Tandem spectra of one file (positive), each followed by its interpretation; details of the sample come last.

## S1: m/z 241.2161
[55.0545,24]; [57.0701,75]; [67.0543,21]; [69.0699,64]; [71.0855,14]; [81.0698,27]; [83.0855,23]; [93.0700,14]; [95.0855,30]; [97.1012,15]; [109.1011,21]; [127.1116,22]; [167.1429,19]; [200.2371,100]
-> Ion formula C15H29O2+; adduct and structure open. Elutes at 3.9 min.
Peaks: 55.0545 = C4H7+; 57.0701 = C4H9+; 67.0543 = C5H7+; 69.0699 = C5H9+; 71.0855 = C5H11+; 81.0698 = C6H9+; 83.0855 = C6H11+; 93.0700 = C7H9+; 95.0855 = C7H11+; 97.1012 = C7H13+; 109.1011 = C8H13+; 127.1116 = C8H15O+; 167.1429 = C11H19O+ loss of C4H10O

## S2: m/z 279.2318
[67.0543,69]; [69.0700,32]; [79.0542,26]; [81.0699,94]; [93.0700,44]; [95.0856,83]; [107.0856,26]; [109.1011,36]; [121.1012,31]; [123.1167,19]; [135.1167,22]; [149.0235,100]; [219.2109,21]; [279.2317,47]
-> Ion formula C18H31O2+; adduct and structure open. Class: Fatty Acyls. Elutes at 3.9 min.
Peaks: 67.0543 = C5H7+; 69.0700 = C5H9+; 79.0542 = C6H7+; 81.0699 = C6H9+; 93.0700 = C7H9+; 95.0856 = C7H11+; 107.0856 = C8H11+; 109.1011 = C8H13+; 123.1167 = C9H15+; 135.1167 = C10H15+; 219.2109 = C16H27+ loss of C2H4O2; 279.2317 = C18H31O2+ (precursor)

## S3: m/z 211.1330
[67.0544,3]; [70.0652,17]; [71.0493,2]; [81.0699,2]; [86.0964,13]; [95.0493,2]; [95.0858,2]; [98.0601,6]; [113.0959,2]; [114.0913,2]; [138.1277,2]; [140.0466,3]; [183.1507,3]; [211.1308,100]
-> Low-mass fragments fit 138.1277 C9H16N+, 95.0858 C7H11+, 95.0493 C6H7O+, 86.0964 C5H12N+, 81.0699 C6H9+, 71.0493 C4H7O+, 67.0544 C5H7+. Commonly read as 86.0964 (leucine or isoleucine immonium), though other structures fit. Formula: undetermined. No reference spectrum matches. Elutes at 4.0 min.

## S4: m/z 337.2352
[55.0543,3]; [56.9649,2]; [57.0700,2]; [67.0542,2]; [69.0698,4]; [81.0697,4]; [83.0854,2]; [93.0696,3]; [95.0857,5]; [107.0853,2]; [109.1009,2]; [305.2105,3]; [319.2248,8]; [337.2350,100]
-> Best ion formula, uncertain: C18H34NaO4+. Elutes at 4.0 min.
Peaks: 55.0543 = C4H7+; 57.0700 = C4H9+; 67.0542 = C5H7+; 69.0698 = C5H9+; 81.0697 = C6H9+; 83.0854 = C6H11+; 93.0696 = C7H9+; 95.0857 = C7H11+; 107.0853 = C8H11+; 109.1009 = C8H13+; 319.2248 = C18H32NaO3+ loss of H2O; 337.2350 = C18H34NaO4+ (precursor)

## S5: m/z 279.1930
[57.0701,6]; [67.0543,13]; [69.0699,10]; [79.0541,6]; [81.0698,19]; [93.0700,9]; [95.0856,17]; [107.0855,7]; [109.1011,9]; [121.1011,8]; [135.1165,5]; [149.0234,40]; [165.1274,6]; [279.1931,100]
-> Low-mass fragments fit 109.1011 C8H13+, 95.0856 C7H11+, 81.0698 C6H9+, 79.0541 C6H7+, 69.0699 C5H9+, 67.0543 C5H7+, 57.0701 C4H9+. Ranked ion formulas (unconfirmed): C15H28NaO3+ (score 0.15, explains 96%). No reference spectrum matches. Elutes at 4.1 min.

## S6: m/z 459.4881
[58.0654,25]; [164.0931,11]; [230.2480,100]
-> Best ion formula, uncertain: C28H63N2O2+. Elutes at 4.1 min.
Peaks: 58.0654 = C3H8N+; 230.2480 = C14H32NO+

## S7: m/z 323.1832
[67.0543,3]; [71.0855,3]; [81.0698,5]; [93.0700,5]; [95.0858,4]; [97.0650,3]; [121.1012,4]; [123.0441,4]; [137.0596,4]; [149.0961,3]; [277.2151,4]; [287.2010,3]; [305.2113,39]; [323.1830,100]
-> Low-mass fragments fit 123.0441 C7H7O2+, 97.0650 C6H9O+, 95.0858 C7H11+, 93.0700 C7H9+, 81.0698 C6H9+, 71.0855 C5H11+, 67.0543 C5H7+. Formula: undetermined. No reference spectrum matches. Elutes at 4.3 min.

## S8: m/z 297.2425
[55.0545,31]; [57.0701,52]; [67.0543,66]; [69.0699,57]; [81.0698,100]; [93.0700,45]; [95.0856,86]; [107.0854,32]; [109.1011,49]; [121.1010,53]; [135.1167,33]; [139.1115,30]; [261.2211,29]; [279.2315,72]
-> Tentatively the lipid FA 18:1;O2 (C18H34O4, [M+H-H2O]+). Elutes at 4.4 min.
Peaks: 55.0545 = C4H7+; 57.0701 = C4H9+; 67.0543 = C5H7+; 69.0699 = C5H9+; 81.0698 = C6H9+; 93.0700 = C7H9+; 95.0856 = C7H11+; 107.0854 = C8H11+; 109.1011 = C8H13+; 135.1167 = C10H15+; 139.1115 = C9H15O+; 261.2211 = C18H29O+ loss of 2 H2O; 279.2315 = C18H31O2+ loss of H2O

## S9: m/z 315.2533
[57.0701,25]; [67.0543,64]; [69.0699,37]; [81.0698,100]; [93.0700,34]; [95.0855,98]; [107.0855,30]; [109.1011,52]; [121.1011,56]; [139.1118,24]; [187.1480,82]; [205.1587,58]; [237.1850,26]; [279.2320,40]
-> Tentatively the lipid FA 18:1;O2 (C18H34O4, [M+H]+). Elutes at 4.4 min.
Peaks: 57.0701 = C4H9+; 67.0543 = C5H7+; 69.0699 = C5H9+; 81.0698 = C6H9+; 93.0700 = C7H9+; 95.0855 = C7H11+; 107.0855 = C8H11+; 109.1011 = C8H13+; 139.1118 = C9H15O+; 237.1850 = C15H25O2+ loss of C3H10O2; 279.2320 = C18H31O2+ loss of 2 H2O

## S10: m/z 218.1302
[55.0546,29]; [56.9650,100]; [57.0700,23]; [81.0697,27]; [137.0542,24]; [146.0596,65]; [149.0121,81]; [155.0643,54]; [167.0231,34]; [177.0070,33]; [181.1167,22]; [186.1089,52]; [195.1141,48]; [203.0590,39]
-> Low-mass fragments fit 81.0697 C6H9+, 57.0700 C4H9+, 55.0546 C4H7+. Formula: undetermined. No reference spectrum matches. Elutes at 4.4 min.

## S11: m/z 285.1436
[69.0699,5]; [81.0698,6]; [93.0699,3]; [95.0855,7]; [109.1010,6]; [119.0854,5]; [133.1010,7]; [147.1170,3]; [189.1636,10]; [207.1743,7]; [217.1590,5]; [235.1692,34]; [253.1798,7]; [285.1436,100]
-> Low-mass fragments fit 147.1170 C11H15+, 133.1010 C10H13+, 119.0854 C9H11+, 109.1010 C8H13+, 95.0855 C7H11+, 93.0699 C7H9+, 81.0698 C6H9+, 69.0699 C5H9+. Formula: undetermined. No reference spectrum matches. Elutes at 4.5 min.

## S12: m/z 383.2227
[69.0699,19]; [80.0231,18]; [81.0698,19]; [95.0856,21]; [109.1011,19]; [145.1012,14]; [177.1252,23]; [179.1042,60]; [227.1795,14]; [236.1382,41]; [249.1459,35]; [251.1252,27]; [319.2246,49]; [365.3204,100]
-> Low-mass fragments fit 145.1012 C11H13+, 109.1011 C8H13+, 95.0856 C7H11+, 81.0698 C6H9+, 69.0699 C5H9+. Formula: undetermined. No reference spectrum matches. Elutes at 4.5 min.

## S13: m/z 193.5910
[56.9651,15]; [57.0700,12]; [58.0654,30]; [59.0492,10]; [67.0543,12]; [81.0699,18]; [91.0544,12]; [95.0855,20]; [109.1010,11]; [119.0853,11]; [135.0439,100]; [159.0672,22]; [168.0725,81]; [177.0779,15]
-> Formula: undetermined. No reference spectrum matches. Elutes at 4.6 min.

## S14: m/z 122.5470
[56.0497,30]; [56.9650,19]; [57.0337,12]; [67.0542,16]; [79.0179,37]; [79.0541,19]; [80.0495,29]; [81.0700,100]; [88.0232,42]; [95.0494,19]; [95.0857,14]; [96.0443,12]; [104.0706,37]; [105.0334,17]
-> Formula: undetermined. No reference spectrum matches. Elutes at 4.7 min.

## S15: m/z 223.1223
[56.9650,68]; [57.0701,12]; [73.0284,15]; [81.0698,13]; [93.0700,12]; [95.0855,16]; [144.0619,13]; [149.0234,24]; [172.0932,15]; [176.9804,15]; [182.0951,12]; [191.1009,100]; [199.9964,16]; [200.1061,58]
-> Low-mass fragments fit 95.0855 C7H11+, 93.0700 C7H9+, 81.0698 C6H9+, 73.0284 C3H5O2+, 57.0701 C4H9+. Formula: undetermined. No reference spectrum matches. Elutes at 4.9 min.

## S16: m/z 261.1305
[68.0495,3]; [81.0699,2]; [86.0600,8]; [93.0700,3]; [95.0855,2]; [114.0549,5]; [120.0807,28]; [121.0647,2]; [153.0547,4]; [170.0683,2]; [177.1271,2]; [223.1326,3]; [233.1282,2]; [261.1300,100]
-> Low-mass fragments fit 121.0647 C8H9O+, 120.0807 C8H10N+, 114.0549 C5H8NO2+, 95.0855 C7H11+, 93.0700 C7H9+, 86.0600 C4H8NO+, 81.0699 C6H9+, 68.0495 C4H6N+. Commonly read as 120.0807 (phenylalanine immonium), though other structures fit. Formula: undetermined. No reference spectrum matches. Elutes at 4.9 min.

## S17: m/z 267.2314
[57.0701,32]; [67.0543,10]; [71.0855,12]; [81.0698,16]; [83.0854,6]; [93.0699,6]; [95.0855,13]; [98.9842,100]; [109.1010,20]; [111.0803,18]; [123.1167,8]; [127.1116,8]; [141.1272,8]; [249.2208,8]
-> Ion C17H31O2+, likely [M+H]+ of C17H30O2; structure open. Elutes at 5.0 min.
Peaks: 57.0701 = C4H9+; 67.0543 = C5H7+; 71.0855 = C5H11+; 81.0698 = C6H9+; 83.0854 = C6H11+; 93.0699 = C7H9+; 95.0855 = C7H11+; 109.1010 = C8H13+; 111.0803 = C7H11O+; 123.1167 = C9H15+; 127.1116 = C8H15O+; 141.1272 = C9H17O+; 249.2208 = C17H29O+ loss of H2O

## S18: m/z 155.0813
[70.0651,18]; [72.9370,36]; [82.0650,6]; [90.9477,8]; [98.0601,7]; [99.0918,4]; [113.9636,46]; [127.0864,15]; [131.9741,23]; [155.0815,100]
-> Ion formula C7H11N2O2+; adduct and structure open. Elutes at 5.1 min.

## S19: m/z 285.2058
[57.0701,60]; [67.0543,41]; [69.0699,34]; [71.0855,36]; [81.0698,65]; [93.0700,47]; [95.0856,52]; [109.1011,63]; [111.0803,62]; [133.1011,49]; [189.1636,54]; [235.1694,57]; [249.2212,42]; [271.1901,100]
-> Ion C16H29O4+, likely [M+H]+ of C16H28O4; structure open. Elutes at 5.1 min.
Peaks: 57.0701 = C4H9+; 67.0543 = C5H7+; 69.0699 = C5H9+; 71.0855 = C5H11+; 81.0698 = C6H9+; 93.0700 = C7H9+; 95.0856 = C7H11+; 109.1011 = C8H13+; 111.0803 = C7H11O+; 133.1011 = C10H13+; 189.1636 = C14H21+ loss of C2H8O4; 235.1694 = C15H23O2+ loss of CH6O2; 271.1901 = C15H27O4+ loss of CH2

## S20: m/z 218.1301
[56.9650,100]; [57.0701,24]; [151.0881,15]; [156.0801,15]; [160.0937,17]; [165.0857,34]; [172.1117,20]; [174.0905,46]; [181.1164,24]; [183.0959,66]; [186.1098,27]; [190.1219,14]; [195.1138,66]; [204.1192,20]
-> Low-mass fragments fit 172.1117 C12H14N+, 57.0701 C4H9+. Formula: undetermined. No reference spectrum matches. Elutes at 5.1 min.

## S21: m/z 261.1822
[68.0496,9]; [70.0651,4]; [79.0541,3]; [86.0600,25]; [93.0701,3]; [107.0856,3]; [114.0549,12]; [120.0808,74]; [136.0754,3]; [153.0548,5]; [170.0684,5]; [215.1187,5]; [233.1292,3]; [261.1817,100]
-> Low-mass fragments fit 114.0549 C5H8NO2+, 86.0600 C4H8NO+, 68.0496 C4H6N+. Formula: undetermined. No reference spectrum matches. Elutes at 5.1 min.

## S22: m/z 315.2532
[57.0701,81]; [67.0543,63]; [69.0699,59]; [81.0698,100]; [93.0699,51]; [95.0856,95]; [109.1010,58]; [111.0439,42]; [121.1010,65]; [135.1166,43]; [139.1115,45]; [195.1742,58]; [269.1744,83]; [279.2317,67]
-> [M+H]+ of C18H34O4; probably Octadecanedioic acid, O=C(O)CCCCCCCCCCCCCCCCC(=O)O or a near isomer. Elutes at 5.1 min.
Peaks: 57.0701 = C4H9+; 67.0543 = C5H7+; 69.0699 = C5H9+; 81.0698 = C6H9+; 93.0699 = C7H9+; 95.0856 = C7H11+; 109.1010 = C8H13+; 111.0439 = C6H7O2+; 135.1166 = C10H15+; 139.1115 = C9H15O+; 195.1742 = C13H23O+; 279.2317 = C18H31O2+ loss of 2 H2O
Ranked candidates for C18H34O4 [M+H]+: Octadecanedioic acid, O=C(O)CCCCCCCCCCCCCCCCC(=O)O, p=0.28; other, p=0.72

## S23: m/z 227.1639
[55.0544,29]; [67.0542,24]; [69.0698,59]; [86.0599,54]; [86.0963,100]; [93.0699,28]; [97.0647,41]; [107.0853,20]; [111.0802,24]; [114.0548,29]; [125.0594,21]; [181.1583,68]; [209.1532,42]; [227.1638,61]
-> Precursor loses H2O to 209.1532, CH2O2 to 181.1583. Low-mass fragments fit 107.0853 C8H11+, 97.0647 C6H9O+, 93.0699 C7H9+, 69.0698 C5H9+, 67.0542 C5H7+, 55.0544 C4H7+. Formula: undetermined. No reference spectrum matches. Elutes at 5.2 min.

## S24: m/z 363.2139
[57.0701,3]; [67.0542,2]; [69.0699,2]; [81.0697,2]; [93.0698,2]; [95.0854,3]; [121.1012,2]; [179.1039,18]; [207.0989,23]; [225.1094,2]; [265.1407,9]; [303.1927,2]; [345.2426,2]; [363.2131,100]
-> Best ion formula, uncertain: C19H32NaO5+. Elutes at 5.2 min.
Peaks: 57.0701 = C4H9+; 67.0542 = C5H7+; 69.0699 = C5H9+; 81.0697 = C6H9+; 93.0698 = C7H9+; 95.0854 = C7H11+; 179.1039 = C9H16NaO2+; 207.0989 = C10H16NaO3+; 225.1094 = C10H18NaO4+; 265.1407 = C13H22NaO4+ loss of C6H10O; 303.1927 = C17H28NaO3+ loss of C2H4O2; 363.2131 = C19H32NaO5+ (precursor)

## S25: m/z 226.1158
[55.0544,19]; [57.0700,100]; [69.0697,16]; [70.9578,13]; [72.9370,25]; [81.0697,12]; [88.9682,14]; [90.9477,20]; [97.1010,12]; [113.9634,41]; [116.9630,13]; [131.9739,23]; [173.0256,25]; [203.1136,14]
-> Low-mass fragments fit 69.0697 C5H9+, 57.0700 C4H9+, 55.0544 C4H7+. Formula: undetermined. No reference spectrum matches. Elutes at 5.2 min.

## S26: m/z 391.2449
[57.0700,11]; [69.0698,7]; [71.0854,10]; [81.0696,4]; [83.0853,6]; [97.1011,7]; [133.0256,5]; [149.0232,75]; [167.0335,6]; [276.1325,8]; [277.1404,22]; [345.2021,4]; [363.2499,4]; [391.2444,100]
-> Best ion formula, uncertain: C21H36NaO5+. Elutes at 5.2 min.
Peaks: 57.0700 = C4H9+; 69.0698 = C5H9+; 71.0854 = C5H11+; 81.0696 = C6H9+; 83.0853 = C6H11+; 97.1011 = C7H13+; 133.0256 = C6H6NaO2+; 149.0232 = C8H5O3+; 167.0335 = C8H7O4+; 276.1325 = C14H21NaO4+•; 277.1404 = C14H22NaO4+; 345.2021 = C19H30NaO4+ loss of C2H6O; 363.2499 = C20H36NaO4+ loss of CO; 391.2444 = C21H36NaO5+ (precursor)

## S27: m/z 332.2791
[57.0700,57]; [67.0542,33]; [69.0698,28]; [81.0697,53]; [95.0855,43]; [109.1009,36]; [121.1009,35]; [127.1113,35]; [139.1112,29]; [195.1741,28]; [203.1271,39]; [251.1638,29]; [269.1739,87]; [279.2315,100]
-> Best ion formula, uncertain: C18H38NO4+. Elutes at 5.2 min.
Peaks: 57.0700 = C4H9+; 67.0542 = C5H7+; 69.0698 = C5H9+; 81.0697 = C6H9+; 95.0855 = C7H11+; 109.1009 = C8H13+; 127.1113 = C8H15O+; 139.1112 = C9H15O+; 203.1271 = C10H19O4+; 279.2315 = C18H31O2+ loss of 2 H2O + NH3

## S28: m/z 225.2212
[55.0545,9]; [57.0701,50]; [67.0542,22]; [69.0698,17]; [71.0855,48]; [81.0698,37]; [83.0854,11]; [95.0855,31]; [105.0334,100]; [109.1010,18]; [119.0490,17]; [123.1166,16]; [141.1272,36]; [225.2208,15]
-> Ion formula C15H29O+; adduct and structure open. Elutes at 5.3 min.
Peaks: 55.0545 = C4H7+; 57.0701 = C4H9+; 67.0542 = C5H7+; 69.0698 = C5H9+; 71.0855 = C5H11+; 81.0698 = C6H9+; 83.0854 = C6H11+; 95.0855 = C7H11+; 109.1010 = C8H13+; 123.1166 = C9H15+; 141.1272 = C9H17O+ loss of C6H12; 225.2208 = C15H29O+ (precursor)

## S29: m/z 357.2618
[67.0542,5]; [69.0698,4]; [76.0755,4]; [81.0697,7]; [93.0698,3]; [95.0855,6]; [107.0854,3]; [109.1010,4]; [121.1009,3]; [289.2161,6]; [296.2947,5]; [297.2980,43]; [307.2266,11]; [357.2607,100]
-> Best ion formula, uncertain: C18H38NaO5+. Another ion of the same compound would help confirm this. Elutes at 5.3 min.

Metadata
Organism or sample type: Labrenzia alba
Acquired on: Q Exactive Plus
Preparation in this study: Bacterial cultures extracted with ethyl acetate; Q Exactive Plus, electrospray positive mode.
Material: bacterial culture extract from marine coral isolate
Method: Q Exactive Plus, positive ESI
Extract: ethyl acetate
Data set: 18 Bacterial Strains 03092020
